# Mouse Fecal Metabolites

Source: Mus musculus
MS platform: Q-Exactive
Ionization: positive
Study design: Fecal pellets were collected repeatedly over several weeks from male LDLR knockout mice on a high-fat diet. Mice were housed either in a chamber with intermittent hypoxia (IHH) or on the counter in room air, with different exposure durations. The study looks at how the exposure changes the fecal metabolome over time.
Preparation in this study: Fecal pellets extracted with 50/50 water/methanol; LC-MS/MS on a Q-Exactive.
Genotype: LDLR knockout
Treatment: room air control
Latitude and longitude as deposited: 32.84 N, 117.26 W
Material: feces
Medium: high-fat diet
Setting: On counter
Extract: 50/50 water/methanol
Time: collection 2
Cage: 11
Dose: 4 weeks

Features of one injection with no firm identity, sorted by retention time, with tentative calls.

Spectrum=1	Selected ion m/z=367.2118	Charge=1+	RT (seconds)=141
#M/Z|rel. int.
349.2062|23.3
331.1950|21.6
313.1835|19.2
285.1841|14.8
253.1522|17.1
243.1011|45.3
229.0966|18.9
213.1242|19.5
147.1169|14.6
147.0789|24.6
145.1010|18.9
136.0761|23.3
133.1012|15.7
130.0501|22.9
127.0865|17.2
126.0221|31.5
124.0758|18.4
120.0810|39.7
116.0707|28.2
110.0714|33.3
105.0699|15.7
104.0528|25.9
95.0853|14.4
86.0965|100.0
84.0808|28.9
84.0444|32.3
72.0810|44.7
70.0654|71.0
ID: Low-mass fragments fit 147.1169 C11H15+, 145.1010 C11H13+, 133.1012 C10H13+, 130.0501 C5H8NO3+, 120.0810 C8H10N+, 116.0707 C5H10NO2+, 105.0699 C8H9+, 95.0853 C7H11+, 86.0965 C5H12N+, 84.0808 C5H10N+, 84.0444 C4H6NO+, 72.0810 C4H10N+, 70.0654 C4H8N+. Often a marker: 120.0810 (phenylalanine immonium), 86.0965 (leucine or isoleucine immonium), 84.0808 (lysine or pipecolate immonium); isomers are possible.

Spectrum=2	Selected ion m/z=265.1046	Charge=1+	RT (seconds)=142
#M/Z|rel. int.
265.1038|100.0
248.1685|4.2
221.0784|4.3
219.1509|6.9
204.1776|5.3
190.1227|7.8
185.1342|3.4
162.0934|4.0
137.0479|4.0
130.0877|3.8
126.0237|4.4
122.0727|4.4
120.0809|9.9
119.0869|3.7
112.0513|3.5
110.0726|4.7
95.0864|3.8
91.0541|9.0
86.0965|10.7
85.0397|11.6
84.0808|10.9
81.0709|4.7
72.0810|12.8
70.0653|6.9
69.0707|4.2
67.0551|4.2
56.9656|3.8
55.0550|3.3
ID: Low-mass fragments fit 120.0809 C8H10N+, 95.0864 C7H11+, 91.0541 C7H7+, 86.0965 C5H12N+, 85.0397 C3H5N2O+, 84.0808 C5H10N+, 81.0709 C6H9+, 72.0810 C4H10N+, 70.0653 C4H8N+, 69.0707 C5H9+, 67.0551 C5H7+, 55.0550 C4H7+. Often a marker: 120.0809 (phenylalanine immonium), 91.0541 (benzyl or tropylium), 86.0965 (leucine or isoleucine immonium); isomers are possible.

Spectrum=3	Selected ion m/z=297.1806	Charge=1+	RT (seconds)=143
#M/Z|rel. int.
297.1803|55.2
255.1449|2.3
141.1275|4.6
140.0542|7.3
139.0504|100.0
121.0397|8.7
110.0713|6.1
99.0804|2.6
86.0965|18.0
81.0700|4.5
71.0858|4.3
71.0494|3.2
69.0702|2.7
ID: Best ion formula, uncertain: C15H25N2O4+. This ion alone may not settle the call.
Assigned peaks: m/z 71.0858 C5H11+; m/z 81.0700 C6H9+; m/z 86.0965 C5H12N+; m/z 121.0397 C6H5N2O+; m/z 139.0504 C6H7N2O2+; m/z 141.1275 C9H17O+; m/z 297.1803 C15H25N2O4+ precursor
